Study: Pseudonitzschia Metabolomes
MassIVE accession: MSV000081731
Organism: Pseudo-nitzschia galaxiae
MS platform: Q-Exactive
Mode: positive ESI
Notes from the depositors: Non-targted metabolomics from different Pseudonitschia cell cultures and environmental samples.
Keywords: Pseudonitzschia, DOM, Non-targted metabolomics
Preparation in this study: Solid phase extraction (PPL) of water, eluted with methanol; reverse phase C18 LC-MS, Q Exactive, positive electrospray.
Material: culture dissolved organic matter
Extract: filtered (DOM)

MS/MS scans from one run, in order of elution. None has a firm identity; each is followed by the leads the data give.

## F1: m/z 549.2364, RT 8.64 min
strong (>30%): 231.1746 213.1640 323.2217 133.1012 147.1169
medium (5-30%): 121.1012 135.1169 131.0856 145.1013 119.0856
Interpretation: Tentatively the lipid SQMG 16:4 (C25H40O11S, [M+H]+).
Annotated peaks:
119.0856: C9H11+
121.1012: C9H13+
131.0856: C10H11+
133.1012: C10H13+
135.1169: C10H15+
145.1013: C11H13+
147.1169: C11H15+
213.1640: C16H21+
231.1746: C16H23O+
323.2217: C19H31O4+

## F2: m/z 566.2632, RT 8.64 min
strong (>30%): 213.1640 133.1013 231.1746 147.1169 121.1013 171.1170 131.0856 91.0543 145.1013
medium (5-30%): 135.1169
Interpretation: Tentatively the lipid SQMG 16:4 (C25H40O11S, [M+NH4]+).
Annotated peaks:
91.0543: C7H7+
121.1013: C9H13+
131.0856: C10H11+
133.1013: C10H13+
135.1169: C10H15+
145.1013: C11H13+
147.1169: C11H15+
171.1170: C13H15+
213.1640: C16H21+
231.1746: C16H23O+

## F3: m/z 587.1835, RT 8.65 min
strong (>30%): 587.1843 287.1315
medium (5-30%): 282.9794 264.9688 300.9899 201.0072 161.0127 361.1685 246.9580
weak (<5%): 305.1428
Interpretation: Ranked ion formulas (unconfirmed): C24H35N4O9S2+ 0.08. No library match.

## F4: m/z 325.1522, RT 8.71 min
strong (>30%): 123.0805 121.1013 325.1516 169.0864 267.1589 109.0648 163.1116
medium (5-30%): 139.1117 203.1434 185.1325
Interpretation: By mass alone: 121.1013 C9H13+. No formula scored well. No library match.

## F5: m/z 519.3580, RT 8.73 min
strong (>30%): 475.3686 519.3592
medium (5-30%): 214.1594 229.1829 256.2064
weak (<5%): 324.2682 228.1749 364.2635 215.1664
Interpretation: Ion C33H47N2O3+, likely [M+H]+ of C33H46N2O3; structure open.
Annotated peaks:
214.1594: C15H20N+
229.1829: C16H23N+•
256.2064: C18H26N+
475.3686: C32H47N2O+
519.3592: C33H47N2O3+ (precursor)

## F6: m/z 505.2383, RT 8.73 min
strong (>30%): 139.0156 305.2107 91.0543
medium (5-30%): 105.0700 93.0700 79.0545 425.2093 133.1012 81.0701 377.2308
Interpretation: By mass alone: 133.1012 C10H13+, 105.0700 C8H9+, 93.0700 C7H9+, 91.0543 C7H7+, 81.0701 C6H9+, 79.0545 C6H7+. No formula scored well. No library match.

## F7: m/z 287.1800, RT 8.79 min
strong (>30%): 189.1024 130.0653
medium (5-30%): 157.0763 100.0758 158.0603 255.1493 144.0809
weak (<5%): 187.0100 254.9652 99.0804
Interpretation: By mass alone: 100.0758 C5H10NO+. No formula scored well. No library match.

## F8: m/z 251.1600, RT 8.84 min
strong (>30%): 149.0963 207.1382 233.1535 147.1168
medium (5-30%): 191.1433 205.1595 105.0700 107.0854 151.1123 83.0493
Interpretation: By mass alone: 83.0493 C5H7O+. No formula scored well. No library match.

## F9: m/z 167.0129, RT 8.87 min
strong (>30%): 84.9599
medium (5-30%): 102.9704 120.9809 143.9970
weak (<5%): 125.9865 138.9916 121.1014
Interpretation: Likely inorganic or metal-containing ion.

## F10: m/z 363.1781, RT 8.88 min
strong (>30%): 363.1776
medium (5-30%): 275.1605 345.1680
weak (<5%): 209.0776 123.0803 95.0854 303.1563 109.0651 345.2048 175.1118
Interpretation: Best ion formula, uncertain: C18H28NaO6+.
Annotated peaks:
95.0854: C7H11+
109.0651: C7H9O+
123.0803: C8H11O+
175.1118: C12H15O+
209.0776: C9H14NaO4+
303.1563: C16H24NaO4+
345.1680: C18H26NaO5+
363.1776: C18H28NaO6+ (precursor)

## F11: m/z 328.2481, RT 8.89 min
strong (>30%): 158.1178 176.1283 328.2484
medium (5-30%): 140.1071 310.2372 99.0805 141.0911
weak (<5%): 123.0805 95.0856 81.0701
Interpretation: Likely CC(C)CC1NC(=O)CCCCCCCC(C)OC(=O)CC1O or a close isomer (C18H33NO4, [M+H]+).
Annotated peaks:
95.0856: C7H11+
99.0805: C6H11O+
123.0805: C8H11O+
140.1071: C8H14NO+
141.0911: C8H13O2+
158.1178: C8H16NO2+
176.1283: C8H18NO3+
310.2372: C18H32NO3+
328.2484: C18H34NO4+ (precursor)
Structure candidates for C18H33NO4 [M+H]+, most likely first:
CC(C)CC1NC(=O)CCCCCCCC(C)OC(=O)CC1O (32%)
something else (68%)

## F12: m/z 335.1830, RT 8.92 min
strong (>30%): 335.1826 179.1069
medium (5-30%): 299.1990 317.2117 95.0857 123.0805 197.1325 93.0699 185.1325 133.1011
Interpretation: Best ion formula, uncertain: C17H28NaO5+.
Annotated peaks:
93.0699: C7H9+
95.0857: C7H11+
123.0805: C8H11O+
133.1011: C10H13+
179.1069: C11H15O2+
185.1325: C14H17+
197.1325: C15H17+
335.1826: C17H28NaO5+ (precursor)
Structure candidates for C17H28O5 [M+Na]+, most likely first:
Arteether, CCOC1OC2OC3(C)CCC4C(C)CCC(C1C)C24OO3 (17%)
something else (83%)

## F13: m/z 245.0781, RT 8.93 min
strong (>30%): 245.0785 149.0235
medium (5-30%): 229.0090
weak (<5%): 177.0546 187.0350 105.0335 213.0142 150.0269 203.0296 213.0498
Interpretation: Likely Diethyl phthalate, CCOC(=O)c1ccccc1C(=O)OCC (C12H14O4, [M+Na]+).
Annotated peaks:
105.0335: C7H5O+ benzoyl
149.0235: C8H5O3+
177.0546: C10H9O3+
245.0785: C12H14NaO4+ (precursor)
Structure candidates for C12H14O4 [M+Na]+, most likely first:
Diethyl phthalate, CCOC(=O)c1ccccc1C(=O)OCC (80%)
3,3-diethoxy-2-benzofuran-1-one, CCOC1(OCC)OC(=O)c2ccccc21 (9%)
diethyl benzene-1,4-dicarboxylate, CCOC(=O)c1ccc(C(=O)OCC)cc1 (4%)
diethyl (2E,6E)-octa-2,6-dien-4-ynedioate, CCOC(=O)C=CC#CC=CC(=O)OCC (3%)
something else (4%)

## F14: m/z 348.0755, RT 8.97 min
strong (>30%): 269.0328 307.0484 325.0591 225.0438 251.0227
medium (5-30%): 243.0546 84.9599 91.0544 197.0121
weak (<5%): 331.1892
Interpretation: Likely metal adduct ion.

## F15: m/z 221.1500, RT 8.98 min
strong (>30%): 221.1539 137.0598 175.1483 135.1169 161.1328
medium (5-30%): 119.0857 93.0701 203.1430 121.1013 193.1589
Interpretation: No formula scored well. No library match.

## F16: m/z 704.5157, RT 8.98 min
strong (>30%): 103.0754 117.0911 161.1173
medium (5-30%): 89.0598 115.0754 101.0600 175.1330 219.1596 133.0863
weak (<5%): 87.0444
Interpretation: Ion C34H74NO13+, likely [M+NH4]+ of C34H70O13; structure open. Class: Organooxygen compounds.
Annotated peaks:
87.0444: C4H7O2+
89.0598: C4H9O2+
101.0600: C5H9O2+
103.0754: C5H11O2+
115.0754: C6H11O2+
117.0911: C6H13O2+
133.0863: C6H13O3+
161.1173: C8H17O3+
175.1330: C9H19O3+
219.1596: C11H23O4+

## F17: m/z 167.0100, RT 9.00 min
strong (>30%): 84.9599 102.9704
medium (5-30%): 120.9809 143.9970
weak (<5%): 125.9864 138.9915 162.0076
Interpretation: Probably not a sample metabolite as such: calcium adduct ion, CaC3H8N2O2Na+.

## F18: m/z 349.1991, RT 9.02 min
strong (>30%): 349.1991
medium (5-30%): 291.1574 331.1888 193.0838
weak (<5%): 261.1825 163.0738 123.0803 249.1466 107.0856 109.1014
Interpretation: Best ion formula, uncertain: C18H30NaO5+.
Annotated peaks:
107.0856: C8H11+
109.1014: C8H13+
123.0803: C8H11O+
163.0738: C8H12NaO2+
193.0838: C9H14NaO3+
249.1466: C13H22NaO3+
261.1825: C15H26NaO2+
291.1574: C15H24NaO4+
331.1888: C18H28NaO4+
349.1991: C18H30NaO5+ (precursor)

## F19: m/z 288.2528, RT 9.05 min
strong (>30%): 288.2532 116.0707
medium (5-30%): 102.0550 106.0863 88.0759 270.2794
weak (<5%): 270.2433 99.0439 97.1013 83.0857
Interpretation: [M+H]+ of C16H33NO3; a weak lead is 2-(dodecylamino)-3-hydroxybutanoic acid, CCCCCCCCCCCCNC(C(=O)O)C(C)O or something close to it.
Annotated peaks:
88.0759: C4H10NO+
102.0550: C4H8NO2+
106.0863: C4H12NO2+
116.0707: C5H10NO2+
288.2532: C16H34NO3+ (precursor)
Structure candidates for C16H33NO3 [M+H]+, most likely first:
2-(dodecylamino)-3-hydroxybutanoic acid, CCCCCCCCCCCCNC(C(=O)O)C(C)O (57%)
something else (43%)

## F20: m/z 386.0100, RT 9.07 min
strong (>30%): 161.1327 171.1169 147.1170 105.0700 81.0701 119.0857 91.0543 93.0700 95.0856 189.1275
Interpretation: By mass alone: 171.1169 C13H15+, 161.1327 C12H17+, 147.1170 C11H15+, 119.0857 C9H11+, 105.0700 C8H9+, 95.0856 C7H11+, 93.0700 C7H9+, 91.0543 C7H7+, 81.0701 C6H9+. No formula scored well. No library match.

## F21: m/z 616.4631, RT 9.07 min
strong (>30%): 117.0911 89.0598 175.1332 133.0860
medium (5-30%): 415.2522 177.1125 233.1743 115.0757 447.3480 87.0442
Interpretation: Likely PPG (10), CC(O)COC(C)COC(C)COC(C)COC(C)COC(C)COC(C)COC(C)COC(C)COC(C)CO or a close isomer (C30H62O11, [M+NH4]+).
Annotated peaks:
87.0442: C4H7O2+
89.0598: C4H9O2+
115.0757: C6H11O2+
117.0911: C6H13O2+
133.0860: C6H13O3+
175.1332: C9H19O3+
177.1125: C8H17O4+
233.1743: C12H25O4+
415.2522: C18H39O10+
Structure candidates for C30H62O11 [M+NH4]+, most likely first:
PPG (10), CC(O)COC(C)COC(C)COC(C)COC(C)COC(C)COC(C)COC(C)COC(C)COC(C)CO (47%)
CC(O)COC(C)COC(C)COC(C)COC(C)COCC(C)OCC(C)OCC(C)OCC(C)OCC(C)O (5%)
something else (48%)

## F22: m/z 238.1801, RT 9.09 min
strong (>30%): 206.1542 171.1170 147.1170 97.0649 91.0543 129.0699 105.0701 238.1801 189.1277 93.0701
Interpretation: Best ion formula, uncertain: C14H24NO2+.
Annotated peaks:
91.0543: C7H7+
93.0701: C7H9+
97.0649: C6H9O+
105.0701: C8H9+
129.0699: C10H9+
147.1170: C11H15+
171.1170: C13H15+
189.1277: C13H17O+
206.1542: C13H20NO+
238.1801: C14H24NO2+ (precursor)

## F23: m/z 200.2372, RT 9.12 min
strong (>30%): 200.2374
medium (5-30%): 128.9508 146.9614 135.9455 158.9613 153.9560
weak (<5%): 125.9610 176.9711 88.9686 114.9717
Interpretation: Best ion formula, uncertain: C13H30N+. This spectrum alone may not be enough to confirm it.

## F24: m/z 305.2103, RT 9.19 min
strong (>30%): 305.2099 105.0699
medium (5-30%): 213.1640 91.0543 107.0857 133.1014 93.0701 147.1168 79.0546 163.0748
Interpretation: Tentatively the lipid MG 16:4 (C19H30O4, [M+H-H2O]+).
Annotated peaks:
79.0546: C6H7+
91.0543: C7H7+
93.0701: C7H9+
105.0699: C8H9+
107.0857: C8H11+
133.1014: C10H13+
147.1168: C11H15+
163.0748: C10H11O2+
213.1640: C16H21+
305.2099: C19H29O3+ (precursor)

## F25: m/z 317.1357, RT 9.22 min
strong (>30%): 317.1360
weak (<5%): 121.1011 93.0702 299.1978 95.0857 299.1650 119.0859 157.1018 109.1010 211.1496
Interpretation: Best ion formula, uncertain: C16H22NaO5+.
Annotated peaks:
93.0702: C7H9+
95.0857: C7H11+
109.1010: C8H13+
119.0859: C9H11+
121.1011: C9H13+
157.1018: C12H13+
317.1360: C16H22NaO5+ (precursor)

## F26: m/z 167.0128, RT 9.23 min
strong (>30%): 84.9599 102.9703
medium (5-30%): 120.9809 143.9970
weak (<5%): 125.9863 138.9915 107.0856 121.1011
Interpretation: Likely inorganic or metal-containing ion.

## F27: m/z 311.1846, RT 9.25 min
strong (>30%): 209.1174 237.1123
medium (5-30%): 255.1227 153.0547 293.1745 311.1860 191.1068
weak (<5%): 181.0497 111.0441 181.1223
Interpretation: Ion C17H27O5+, likely [M+H]+ of C17H26O5; structure open.
Annotated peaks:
111.0441: C6H7O2+
153.0547: C8H9O3+
181.0497: C9H9O4+
191.1068: C12H15O2+
209.1174: C12H17O3+
237.1123: C13H17O4+
255.1227: C13H19O5+
293.1745: C17H25O4+
311.1860: C17H27O5+ (precursor)

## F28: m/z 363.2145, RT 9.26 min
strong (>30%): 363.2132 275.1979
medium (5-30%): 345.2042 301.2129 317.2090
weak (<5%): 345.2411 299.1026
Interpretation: Ion C19H32NaO5+, likely [M+Na]+ of C19H32O5; structure open.
Annotated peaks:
275.1979: C16H28NaO2+
301.2129: C18H30NaO2+
317.2090: C18H30NaO3+
345.2042: C19H30NaO4+
363.2132: C19H32NaO5+ (precursor)

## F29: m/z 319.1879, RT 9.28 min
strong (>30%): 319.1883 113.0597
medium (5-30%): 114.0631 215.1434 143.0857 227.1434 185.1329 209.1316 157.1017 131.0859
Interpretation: No formula scored well. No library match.

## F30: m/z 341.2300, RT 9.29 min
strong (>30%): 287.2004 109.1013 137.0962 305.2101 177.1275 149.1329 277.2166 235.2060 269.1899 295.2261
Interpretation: Ion C19H33O5+, likely [M+H]+ of C19H32O5; structure open.
Annotated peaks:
109.1013: C8H13+
137.0962: C9H13O+
149.1329: C11H17+
177.1275: C12H17O+
235.2060: C16H27O+
269.1899: C19H25O+
277.2166: C18H29O2+
287.2004: C19H27O2+
295.2261: C18H31O3+
305.2101: C19H29O3+
